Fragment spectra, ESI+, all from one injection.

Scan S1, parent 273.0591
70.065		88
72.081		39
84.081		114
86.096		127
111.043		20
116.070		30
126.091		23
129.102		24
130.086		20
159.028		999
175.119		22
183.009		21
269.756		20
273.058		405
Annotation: Likely formula C10H10N4O4 ([M+Na]+, ion C10H10N4NaO4+). Confidence 0.79. Retention 32 s.
Peaks: 70.065 = C4H8N+; 159.028 = C5H4N4NaO+; 273.058 = C10H10N4NaO4+ (precursor)
Candidates for C10H10N4O4 [M+Na]+, with the chance of each: O=c1[nH]cnc2c1ncn2C1OC(CO)C2OC21, p=0.09; O=c1[nH]cnc2c1ncn2C1OC(CO)=CC1O, p=0.03; none of these, p=0.88

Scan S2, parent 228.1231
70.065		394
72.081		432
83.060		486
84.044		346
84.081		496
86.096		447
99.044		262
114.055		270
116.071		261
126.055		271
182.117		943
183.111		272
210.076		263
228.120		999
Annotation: Mass differences fit CH2O2 to 182.117. By mass alone: 126.055 C6H8NO2+, 116.071 C5H10NO2+, 114.055 C5H8NO2+, 99.044 C5H7O2+, 86.096 C5H12N+, 84.081 C5H10N+, 84.044 C4H6NO+, 83.060 C4H7N2+, 72.081 C4H10N+, 70.065 C4H8N+. Often a marker: 86.096 (leucine or isoleucine immonium), 84.081 (lysine or pipecolate immonium), 84.044 (glutamate or glutamine fragment); isomers are possible. Retention 24 s.

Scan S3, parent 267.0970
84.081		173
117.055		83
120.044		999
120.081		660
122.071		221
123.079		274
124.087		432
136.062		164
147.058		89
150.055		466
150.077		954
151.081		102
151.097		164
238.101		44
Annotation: Likely Aminobenzoyl-glutamate, Nc1ccc(C(=O)NC(CCC(=O)O)C(=O)O)cc1 or a close isomer (C12H14N2O5, [M+H]+). Retention 29 s.

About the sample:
Source: Mus musculus
MS platform: Q Exactive
Sample: latitude and longitude as deposited: 42.06 N, 87.67 W; method: C18 reverse phase, positive mode, Q Exactive; sleep: ad libitum; material: stool; treatment: BBS (control); strain: C57BL/6N; extract: methanol-water (1:1); time: post stress
Title: ONR Primary - Stool
Tags: sleep, GNPS, ONR, Stool, Metabolomics
